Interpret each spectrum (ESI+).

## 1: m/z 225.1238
70.0655 3
84.0810 19 C5H10N+
86.0967 4 C5H12N+
93.0700 5 C7H9+
120.0810 7
121.0648 3
129.1021 3
130.0864 11 C6H12NO2+ (C5H5NO lost)
134.0965 83 C9H12N+ (C2H5NO3 lost)
135.1000 8
136.0757 9 C8H10NO+ (C3H7NO2 lost)
161.1076 100 C10H13N2+ (CH2O2 + H2O lost)
162.0914 3
162.1110 13
165.0547 7 C9H9O3+ (C2H8N2 lost)
179.1181 11 C10H15N2O+ (CH2O2 lost)
180.1000 2
197.1286 20 C10H17N2O2+ (CO lost)
198.1320 3
225.1232 15 precursor
Assignment: Ion C11H17N2O3+, likely [M+H]+ of C11H16N2O3; structure open. Likely class: Carboxylic acids and derivatives. RT = 1.3 min.
Candidates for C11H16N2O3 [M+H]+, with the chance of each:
  2-amino-6-(2-formylpyrrol-1-yl)hexanoic acid, NC(CCCCn1cccc1C=O)C(=O)O 0.20
  O=CNC(CCCCn1cccc1)C(=O)O (in silico) 0.05
  something else 0.75

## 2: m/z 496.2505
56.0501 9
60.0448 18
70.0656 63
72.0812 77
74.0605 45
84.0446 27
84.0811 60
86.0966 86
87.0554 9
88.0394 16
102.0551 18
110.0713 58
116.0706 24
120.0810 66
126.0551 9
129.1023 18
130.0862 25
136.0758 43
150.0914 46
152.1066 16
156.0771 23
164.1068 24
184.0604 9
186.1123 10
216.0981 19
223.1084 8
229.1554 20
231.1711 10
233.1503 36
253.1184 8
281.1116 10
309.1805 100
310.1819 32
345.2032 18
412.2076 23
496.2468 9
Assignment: Low-mass fragments fit 116.0706 C5H10NO2+, 102.0551 C4H8NO2+, 88.0394 C3H6NO2+, 87.0554 C3H7N2O+, 86.0966 C5H12N+, 84.0811 C5H10N+, 84.0446 C4H6NO+, 74.0605 C3H8NO+, 72.0812 C4H10N+, 70.0656 C4H8N+, 60.0448 C2H6NO+, 56.0501 C3H6N+. Often a marker: 86.0966 (leucine or isoleucine immonium), 84.0811 (lysine or pipecolate immonium), 84.0446 (glutamate or glutamine fragment); isomers are possible. RT = 1.4 min

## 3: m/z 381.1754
56.0501 11 C3H6N+
58.0657 8 C3H8N+
60.0450 9 C2H6NO+
70.0655 20 C4H8N+
72.0811 48 C4H10N+
74.0604 61 C3H8NO+
84.0446 23 C4H6NO+
84.0810 27 C5H10N+
86.0966 37 C5H12N+
87.0554 15 C3H7N2O+
101.0711 9 C4H9N2O+
110.0713 10 C5H8N3+
120.0809 100
121.0842 11
129.0659 23 C5H9N2O2+
129.1022 11
130.0868 9 C6H12NO2+
136.0757 16 C8H10NO+
143.0816 18 C6H11N2O2+
159.0765 10 C6H11N2O3+
166.0863 37 C9H12NO2+
171.0766 22 C7H11N2O3+
173.1288 27 C8H17N2O2+
177.1025 11 C10H13N2O+
188.1031 28 C7H14N3O3+
198.0871 9 C8H12N3O3+
199.0712 7 C8H11N2O4+
201.1233 9 C9H17N2O3+
216.0983 40 C8H14N3O4+
219.1498 32 C13H19N2O+
220.1528 7
223.1079 9 C11H15N2O3+
247.1452 8 C14H19N2O2+
282.1417 9
318.1450 11 C16H20N3O4+ (CH5NO2 lost)
363.1647 13 C17H23N4O5+ (H2O lost)
Assignment: [M+H]+ of C17H24N4O6; probably Asn-Thr-Phe, CC(O)C(NC(=O)C(N)CC(N)=O)C(=O)NC(Cc1ccccc1)C(=O)O or a near isomer. Likely class: Polypeptides. RT = 1.3 min.
Candidates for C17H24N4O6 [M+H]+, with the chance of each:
  Asn-Thr-Phe, CC(O)C(NC(=O)C(N)CC(N)=O)C(=O)NC(Cc1ccccc1)C(=O)O 0.72
  something else 0.28

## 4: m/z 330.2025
56.0501 5 C3H6N+
60.0449 6 C2H6NO+
70.0655 100 C4H8N+
72.0811 44 C4H10N+
74.0604 16 C3H8NO+
84.0446 13 C4H6NO+
84.0810 40 C5H10N+
86.0966 71 C5H12N+
101.0712 7 C4H9N2O+
102.0550 5 C4H8NO2+
110.0714 12 C5H8N3+
115.0866 14 C5H11N2O+
116.0707 30 C5H10NO2+
118.0863 11 C5H12NO2+
120.0809 7
129.0661 6 C5H9N2O2+
129.1024 18
130.0863 11 C6H12NO2+
132.1021 20 C6H14NO2+
143.0818 9 C6H11N2O2+
143.1182 16 C7H15N2O+
147.1126 8 C6H15N2O2+
153.1024 5 C8H13N2O+
155.0821 9 C7H11N2O2+
171.1131 25 C8H15N2O2+
183.1494 5 C10H19N2O+
187.1444 22 C9H19N2O2+
189.1234 19 C8H17N2O3+
199.1082 18 C9H15N2O3+
200.1011 7
201.1237 5 C9H17N2O3+
215.1394 6 C10H19N2O3+
217.1188 5 C9H17N2O4+
229.1549 51 C11H21N2O3+
230.1579 7
330.2026 22 precursor
Assignment: Ion C15H28N3O5+, likely [M+H]+ of C15H27N3O5; structure open. Likely class: Carboxylic acids and derivatives. RT = 1.3 min.
Candidates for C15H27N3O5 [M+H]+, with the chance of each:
  Thr-Ile-Pro, CCC(C)C(NC(=O)C(N)C(C)O)C(=O)N1CCCC1C(=O)O 0.18
  Thr-Pro-Ile, CCC(C)C(NC(=O)C1CCCN1C(=O)C(N)C(C)O)C(=O)O 0.04
  something else 0.78

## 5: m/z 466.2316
70.0656 61 C4H8N+
72.0811 100 C4H10N+
74.0604 18 C3H8NO+
84.0446 23 C4H6NO+
84.0810 38 C5H10N+
86.0967 49 C5H12N+
87.0556 6 C3H7N2O+
88.0397 13 C3H6NO2+
102.0551 29 C4H8NO2+
104.0529 6
110.0717 30 C5H8N3+
116.0709 18 C5H10NO2+
120.0812 51
129.0657 6 C5H9N2O2+
129.1025 7
130.0861 8 C6H12NO2+
132.1019 14 C6H14NO2+
136.0759 37 C8H10NO+
143.1179 6 C7H15N2O+
155.0815 7 C7H11N2O2+
156.0771 8 C6H10N3O2+
169.0611 8 C7H9N2O3+
173.0925 22 C7H13N2O3+
182.0816 16 C9H12NO3+
186.0878 16 C7H12N3O3+
187.0715 14 C7H11N2O4+
189.0876 15 C7H13N2O4+
201.1231 7 C9H17N2O3+
203.1403 7 C9H19N2O3+
217.0823 27 C8H13N2O5+
223.1080 7 C11H15N2O3+
249.1260 8
253.1195 6 C12H17N2O4+
279.1342 15 C14H19N2O4+
382.1983 21 C18H28N3O6+ (C3H4N2O lost)
466.2280 36 precursor
Assignment: Ion C21H32N5O7+, likely [M+H]+ of C21H31N5O7; structure open. A better scan would help confirm this. RT = 1.3 min

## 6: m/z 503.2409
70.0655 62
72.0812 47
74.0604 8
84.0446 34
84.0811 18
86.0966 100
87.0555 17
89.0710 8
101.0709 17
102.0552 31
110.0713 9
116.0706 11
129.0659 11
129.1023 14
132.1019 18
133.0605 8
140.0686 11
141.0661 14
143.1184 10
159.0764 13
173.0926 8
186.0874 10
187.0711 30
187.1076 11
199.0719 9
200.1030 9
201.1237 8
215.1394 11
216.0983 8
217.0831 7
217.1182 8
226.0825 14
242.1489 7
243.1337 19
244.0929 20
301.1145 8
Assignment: Low-mass fragments fit 159.0764 C6H11N2O3+, 143.1184 C7H15N2O+, 141.0661 C6H9N2O2+, 129.0659 C5H9N2O2+, 116.0706 C5H10NO2+, 102.0552 C4H8NO2+, 101.0709 C4H9N2O+, 89.0710 C3H9N2O+, 87.0555 C3H7N2O+, 86.0966 C5H12N+, 84.0811 C5H10N+, 84.0446 C4H6NO+, 74.0604 C3H8NO+, 72.0812 C4H10N+, 70.0655 C4H8N+. Often a marker: 86.0966 (leucine or isoleucine immonium), 84.0811 (lysine or pipecolate immonium), 84.0446 (glutamate or glutamine fragment); isomers are possible. RT = 1.3 min

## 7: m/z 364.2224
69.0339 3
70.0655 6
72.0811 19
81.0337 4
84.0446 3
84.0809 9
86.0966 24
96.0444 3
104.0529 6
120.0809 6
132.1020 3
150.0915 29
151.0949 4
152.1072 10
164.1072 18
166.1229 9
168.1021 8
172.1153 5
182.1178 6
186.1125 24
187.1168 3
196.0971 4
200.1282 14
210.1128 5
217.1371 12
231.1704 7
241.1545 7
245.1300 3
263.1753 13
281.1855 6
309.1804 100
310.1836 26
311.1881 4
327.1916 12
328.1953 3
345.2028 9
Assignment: Low-mass fragments fit 86.0966 C5H12N+, 84.0809 C5H10N+, 72.0811 C4H10N+, 70.0655 C4H8N+. Often a marker: 86.0966 (leucine or isoleucine immonium); isomers are possible. Tentative formulas, best first: C19H30N3O4+ (81% of fragment height). RT = 1.3 min

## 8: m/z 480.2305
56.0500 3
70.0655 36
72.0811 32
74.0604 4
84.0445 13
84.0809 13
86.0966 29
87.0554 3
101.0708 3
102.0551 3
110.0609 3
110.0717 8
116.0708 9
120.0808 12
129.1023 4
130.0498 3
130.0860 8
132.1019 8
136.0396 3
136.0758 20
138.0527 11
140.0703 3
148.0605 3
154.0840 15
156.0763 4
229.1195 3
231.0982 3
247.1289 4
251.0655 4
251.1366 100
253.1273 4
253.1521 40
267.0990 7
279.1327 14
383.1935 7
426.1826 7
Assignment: Low-mass fragments fit 116.0708 C5H10NO2+, 86.0966 C5H12N+, 84.0809 C5H10N+, 84.0445 C4H6NO+, 72.0811 C4H10N+, 70.0655 C4H8N+. Often a marker: 86.0966 (leucine or isoleucine immonium), 70.0655 (proline immonium); isomers are possible. RT = 1.3 min

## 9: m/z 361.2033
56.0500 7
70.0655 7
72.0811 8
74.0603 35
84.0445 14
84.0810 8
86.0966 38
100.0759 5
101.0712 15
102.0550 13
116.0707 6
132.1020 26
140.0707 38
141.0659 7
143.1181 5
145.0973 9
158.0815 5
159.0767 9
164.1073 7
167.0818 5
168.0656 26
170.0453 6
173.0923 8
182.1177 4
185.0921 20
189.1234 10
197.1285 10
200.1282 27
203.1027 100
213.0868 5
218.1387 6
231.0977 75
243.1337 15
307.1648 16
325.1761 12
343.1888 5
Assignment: Low-mass fragments fit 159.0767 C6H11N2O3+, 145.0973 C6H13N2O2+, 141.0659 C6H9N2O2+, 116.0707 C5H10NO2+, 102.0550 C4H8NO2+, 101.0712 C4H9N2O+, 86.0966 C5H12N+, 84.0810 C5H10N+, 84.0445 C4H6NO+, 74.0603 C3H8NO+, 72.0811 C4H10N+, 70.0655 C4H8N+, 56.0500 C3H6N+. Often a marker: 86.0966 (leucine or isoleucine immonium); isomers are possible. RT = 1.3 min

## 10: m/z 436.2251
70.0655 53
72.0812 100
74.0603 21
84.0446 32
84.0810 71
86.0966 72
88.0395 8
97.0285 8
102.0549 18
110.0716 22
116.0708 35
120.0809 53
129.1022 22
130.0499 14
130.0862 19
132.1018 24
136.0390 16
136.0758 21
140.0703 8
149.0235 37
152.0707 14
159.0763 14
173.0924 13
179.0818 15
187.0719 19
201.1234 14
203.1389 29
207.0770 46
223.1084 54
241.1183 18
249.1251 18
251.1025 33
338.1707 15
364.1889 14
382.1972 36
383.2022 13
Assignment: Low-mass fragments fit 159.0763 C6H11N2O3+, 130.0499 C5H8NO3+, 116.0708 C5H10NO2+, 102.0549 C4H8NO2+, 88.0395 C3H6NO2+, 86.0966 C5H12N+, 84.0810 C5H10N+, 84.0446 C4H6NO+, 74.0603 C3H8NO+, 72.0812 C4H10N+, 70.0655 C4H8N+. Often a marker: 86.0966 (leucine or isoleucine immonium), 84.0810 (lysine or pipecolate immonium), 84.0446 (glutamate or glutamine fragment); isomers are possible. RT = 1.3 min

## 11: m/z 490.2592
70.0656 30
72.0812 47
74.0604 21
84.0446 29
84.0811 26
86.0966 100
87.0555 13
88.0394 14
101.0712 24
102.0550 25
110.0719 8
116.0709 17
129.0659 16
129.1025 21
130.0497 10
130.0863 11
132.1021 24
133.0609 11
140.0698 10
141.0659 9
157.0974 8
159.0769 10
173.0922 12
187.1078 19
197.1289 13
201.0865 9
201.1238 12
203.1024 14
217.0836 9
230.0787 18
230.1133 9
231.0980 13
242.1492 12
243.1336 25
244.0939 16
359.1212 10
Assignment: Low-mass fragments fit 173.0922 C7H13N2O3+, 141.0659 C6H9N2O2+, 130.0497 C5H8NO3+, 129.0659 C5H9N2O2+, 116.0709 C5H10NO2+, 102.0550 C4H8NO2+, 101.0712 C4H9N2O+, 88.0394 C3H6NO2+, 87.0555 C3H7N2O+, 86.0966 C5H12N+, 84.0811 C5H10N+, 84.0446 C4H6NO+, 74.0604 C3H8NO+, 72.0812 C4H10N+, 70.0656 C4H8N+. Often a marker: 86.0966 (leucine or isoleucine immonium), 84.0811 (lysine or pipecolate immonium), 84.0446 (glutamate or glutamine fragment); isomers are possible. RT = 1.3 min

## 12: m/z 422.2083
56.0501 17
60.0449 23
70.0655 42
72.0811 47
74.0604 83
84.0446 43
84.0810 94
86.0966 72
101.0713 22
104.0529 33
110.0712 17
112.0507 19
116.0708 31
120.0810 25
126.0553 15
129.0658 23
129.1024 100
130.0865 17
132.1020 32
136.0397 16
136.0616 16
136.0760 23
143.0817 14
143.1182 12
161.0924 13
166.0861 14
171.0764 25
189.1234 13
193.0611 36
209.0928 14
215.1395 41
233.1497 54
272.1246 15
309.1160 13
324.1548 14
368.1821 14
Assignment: Low-mass fragments fit 171.0764 C7H11N2O3+, 161.0924 C6H13N2O3+, 143.1182 C7H15N2O+, 143.0817 C6H11N2O2+, 136.0760 C8H10NO+, 129.0658 C5H9N2O2+, 126.0553 C6H8NO2+, 116.0708 C5H10NO2+, 110.0712 C5H8N3+, 101.0713 C4H9N2O+, 86.0966 C5H12N+, 84.0810 C5H10N+, 84.0446 C4H6NO+, 74.0604 C3H8NO+, 72.0811 C4H10N+, 70.0655 C4H8N+, 60.0449 C2H6NO+, 56.0501 C3H6N+. Often a marker: 136.0760 (tyrosine immonium), 110.0712 (histidine immonium), 86.0966 (leucine or isoleucine immonium); isomers are possible. Tentative formulas, best first: C24H28N3O4+ (95% of fragment height). RT = 1.3 min

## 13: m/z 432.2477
70.0655 25 C4H8N+
72.0811 86 C4H10N+
74.0604 15 C3H8NO+
84.0447 17 C4H6NO+
84.0809 17 C5H10N+
86.0966 100 C5H12N+
87.0555 12 C3H7N2O+
88.0395 7 C3H6NO2+
101.0711 12 C4H9N2O+
102.0551 21 C4H8NO2+
110.0714 9 C5H8N3+
116.0707 9 C5H10NO2+
129.1023 11
132.1019 19 C6H14NO2+
141.0656 9 C6H9N2O2+
159.0769 14 C6H11N2O3+
159.1127 11 C7H15N2O2+
173.0557 7 C6H9N2O4+
173.1283 10 C8H17N2O2+
185.0567 9 C7H9N2O4+
187.0716 10 C7H11N2O4+
187.1082 19 C8H15N2O3+
187.1443 8 C9H19N2O2+
189.0870 10 C7H13N2O4+
189.1233 7 C8H17N2O3+
199.0713 8 C8H11N2O4+
201.1229 21 C9H17N2O3+
203.1024 9 C8H15N2O4+
215.1027 7 C9H15N2O4+
216.0983 17 C8H14N3O4+
217.0822 25 C8H13N2O5+
217.1548 14 C10H21N2O3+
226.0826 8 C9H12N3O4+
229.1184 9 C10H17N2O4+
244.0928 13 C9H14N3O5+
302.0975 7 C11H16N3O7+
Assignment: Ion C18H34N5O7+, likely [M+H]+ of C18H33N5O7; structure open. A better scan would help confirm this. RT = 1.3 min

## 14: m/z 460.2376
70.0655 16 C4H8N+
72.0812 56 C4H10N+
84.0445 21 C4H6NO+
84.0810 12 C5H10N+
86.0966 100 C5H12N+
101.0711 25 C4H9N2O+
102.0551 16 C4H8NO2+
129.0661 14 C5H9N2O2+
129.1022 15
130.0497 6 C5H8NO3+
130.0864 6 C6H12NO2+
132.1020 19 C6H14NO2+
143.1181 9 C7H15N2O+
147.0767 8 C5H11N2O3+
147.1129 6 C6H15N2O2+
155.0815 7 C7H11N2O2+
171.1134 6 C8H15N2O2+
173.0922 21 C7H13N2O3+
173.1285 9 C8H17N2O2+
185.1650 6 C10H21N2O+
196.1445 7 C10H18N3O+
197.1290 14 C10H17N2O2+
199.1808 6 C11H23N2O+
201.0872 25 C8H13N2O4+
201.1236 7 C9H17N2O3+
214.1545 8 C10H20N3O2+
216.0982 5 C8H14N3O4+
217.0820 5 C8H13N2O5+
231.0988 6 C9H15N2O5+
240.0977 7 C10H14N3O4+
242.1504 17 C11H20N3O3+
243.1330 12
244.0926 8 C9H14N3O5+
258.1084 14 C10H16N3O5+
260.1605 12 C11H22N3O4+
329.1465 10 C13H21N4O6+
Assignment: Ion C19H34N5O8+, likely [M+H]+ of C19H33N5O8; structure open. RT = 1.4 min

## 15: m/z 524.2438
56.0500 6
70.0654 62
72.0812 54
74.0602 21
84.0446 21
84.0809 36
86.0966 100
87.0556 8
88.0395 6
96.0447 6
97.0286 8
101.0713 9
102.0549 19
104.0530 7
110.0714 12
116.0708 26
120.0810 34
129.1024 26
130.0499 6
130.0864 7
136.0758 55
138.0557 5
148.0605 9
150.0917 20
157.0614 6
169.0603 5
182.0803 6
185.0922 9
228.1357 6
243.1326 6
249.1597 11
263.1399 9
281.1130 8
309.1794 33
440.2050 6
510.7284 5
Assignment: Low-mass fragments fit 169.0603 C7H9N2O3+, 150.0917 C9H12NO+, 138.0557 C7H8NO2+, 130.0499 C5H8NO3+, 116.0708 C5H10NO2+, 102.0549 C4H8NO2+, 101.0713 C4H9N2O+, 96.0447 C5H6NO+, 88.0395 C3H6NO2+, 87.0556 C3H7N2O+, 86.0966 C5H12N+, 84.0809 C5H10N+, 84.0446 C4H6NO+, 74.0602 C3H8NO+, 72.0812 C4H10N+, 70.0654 C4H8N+, 56.0500 C3H6N+. Often a marker: 86.0966 (leucine or isoleucine immonium), 84.0809 (lysine or pipecolate immonium), 84.0446 (glutamate or glutamine fragment); isomers are possible. RT = 1.3 min

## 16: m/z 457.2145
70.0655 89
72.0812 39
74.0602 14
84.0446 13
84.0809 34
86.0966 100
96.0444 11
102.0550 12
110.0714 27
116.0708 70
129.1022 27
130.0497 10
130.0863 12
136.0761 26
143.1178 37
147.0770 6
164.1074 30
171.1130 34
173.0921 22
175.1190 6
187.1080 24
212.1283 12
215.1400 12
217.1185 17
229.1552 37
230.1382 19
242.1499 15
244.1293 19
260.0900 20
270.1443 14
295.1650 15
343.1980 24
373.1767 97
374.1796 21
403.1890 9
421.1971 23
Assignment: Low-mass fragments fit 173.0921 C7H13N2O3+, 164.1074 C10H14NO+, 136.0761 C8H10NO+, 130.0497 C5H8NO3+, 116.0708 C5H10NO2+, 102.0550 C4H8NO2+, 86.0966 C5H12N+, 84.0809 C5H10N+, 84.0446 C4H6NO+, 74.0602 C3H8NO+, 72.0812 C4H10N+, 70.0655 C4H8N+. Often a marker: 136.0761 (tyrosine immonium), 86.0966 (leucine or isoleucine immonium), 84.0809 (lysine or pipecolate immonium); isomers are possible. RT = 1.3 min

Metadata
Sample origin: Mus musculus
Acquired on: Q Exactive
Strain: C57BL/6N
Material: feces
Method: C18 UHPLC, Q Exactive, positive mode
Title: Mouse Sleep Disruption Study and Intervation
Keywords: Sleep Disruption
